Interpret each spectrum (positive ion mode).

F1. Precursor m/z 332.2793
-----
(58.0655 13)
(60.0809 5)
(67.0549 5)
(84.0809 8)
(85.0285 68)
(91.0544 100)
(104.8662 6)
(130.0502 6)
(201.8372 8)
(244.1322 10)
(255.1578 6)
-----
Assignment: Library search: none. No formula scored well. Fragments with one fitting formula: 130.0502 C5H8NO3+, 91.0544 C7H7+, 85.0285 C4H5O2+, 84.0809 C5H10N+, 58.0655 C3H8N+. Commonly read as 91.0544 (benzyl or tropylium), 85.0285 (the acylcarnitine marker), though other structures fit. Retention time: 6.1 min.

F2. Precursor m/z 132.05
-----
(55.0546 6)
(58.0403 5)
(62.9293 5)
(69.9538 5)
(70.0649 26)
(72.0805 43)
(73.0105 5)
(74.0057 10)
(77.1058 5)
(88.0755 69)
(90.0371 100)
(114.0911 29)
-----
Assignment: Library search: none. No formula scored well. Fragments with one fitting formula: 55.0546 C4H7+. Retention time: 6.1 min.

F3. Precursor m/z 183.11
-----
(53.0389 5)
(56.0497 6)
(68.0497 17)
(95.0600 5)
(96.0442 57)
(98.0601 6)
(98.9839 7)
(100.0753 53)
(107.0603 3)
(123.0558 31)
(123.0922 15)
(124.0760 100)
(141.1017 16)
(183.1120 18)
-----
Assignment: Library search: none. No formula scored well. Fragments with one fitting formula: 123.0558 C6H7N2O+, 100.0753 C5H10NO+, 56.0497 C3H6N+. Retention time: 6.1 min.

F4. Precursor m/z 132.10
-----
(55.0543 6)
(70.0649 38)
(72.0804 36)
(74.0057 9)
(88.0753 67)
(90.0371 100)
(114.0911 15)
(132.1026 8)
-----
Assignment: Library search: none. No formula scored well. Fragments with one fitting formula: 114.0911 C6H12NO+, 88.0753 C4H10NO+, 72.0804 C4H10N+, 70.0649 C4H8N+, 55.0543 C4H7+. Commonly read as 70.0649 (proline immonium), though other structures fit. Retention time: 6.0 min.

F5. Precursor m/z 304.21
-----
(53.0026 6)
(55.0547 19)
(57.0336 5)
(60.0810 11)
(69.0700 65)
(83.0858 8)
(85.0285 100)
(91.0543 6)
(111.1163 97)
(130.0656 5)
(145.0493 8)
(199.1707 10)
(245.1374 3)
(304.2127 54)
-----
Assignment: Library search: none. No formula scored well. Fragments with one fitting formula: 130.0656 C9H8N+, 111.1163 C8H15+, 91.0543 C7H7+, 85.0285 C4H5O2+, 83.0858 C6H11+, 69.0700 C5H9+, 60.0810 C3H10N+, 57.0336 C3H5O+, 55.0547 C4H7+. Commonly read as 85.0285 (the acylcarnitine marker), though other structures fit. Retention time: 6.1 min.

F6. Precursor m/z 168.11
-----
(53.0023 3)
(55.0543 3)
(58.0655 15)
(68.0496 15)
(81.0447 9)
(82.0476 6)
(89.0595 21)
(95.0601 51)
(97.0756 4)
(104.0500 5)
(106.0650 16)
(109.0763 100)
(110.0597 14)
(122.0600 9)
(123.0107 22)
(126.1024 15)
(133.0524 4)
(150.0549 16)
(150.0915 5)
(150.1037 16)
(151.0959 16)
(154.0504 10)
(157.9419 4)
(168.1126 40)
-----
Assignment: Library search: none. No formula scored well. Fragments with one fitting formula: 126.1024 C6H12N3+, 89.0595 C4H9O2+, 58.0655 C3H8N+. Commonly read as 89.0595 (polyethylene glycol unit), though other structures fit. Retention time: 6.1 min.

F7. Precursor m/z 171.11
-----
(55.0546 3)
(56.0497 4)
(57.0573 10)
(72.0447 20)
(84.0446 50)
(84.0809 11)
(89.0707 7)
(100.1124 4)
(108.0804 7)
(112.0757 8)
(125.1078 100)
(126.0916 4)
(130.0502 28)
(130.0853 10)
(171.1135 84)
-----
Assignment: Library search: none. No formula scored well. Fragments with one fitting formula: 89.0707 C3H9N2O+. Retention time: 6.1 min.

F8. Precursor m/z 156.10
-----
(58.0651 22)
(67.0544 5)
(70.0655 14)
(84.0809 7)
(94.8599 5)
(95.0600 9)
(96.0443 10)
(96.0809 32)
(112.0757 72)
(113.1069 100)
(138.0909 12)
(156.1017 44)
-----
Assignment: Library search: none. No formula scored well. Fragments with one fitting formula: 112.0757 C6H10NO+, 96.0809 C6H10N+, 96.0443 C5H6NO+, 95.0600 C5H7N2+, 84.0809 C5H10N+, 58.0651 C3H8N+. Retention time: 6.1 min.

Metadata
Sample origin: Homo sapiens
MS platform: Q Exactive
Preparation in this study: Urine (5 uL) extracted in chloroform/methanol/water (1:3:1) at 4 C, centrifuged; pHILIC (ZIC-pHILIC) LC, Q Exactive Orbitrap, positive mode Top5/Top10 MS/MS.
Run details: smoking: ExSmoker; method: pHILIC, Q Exactive, positive mode MS/MS; material: urine; clinical group: resistant hypertension patients; extract: chloroform/methanol/water (1:3:1)
Data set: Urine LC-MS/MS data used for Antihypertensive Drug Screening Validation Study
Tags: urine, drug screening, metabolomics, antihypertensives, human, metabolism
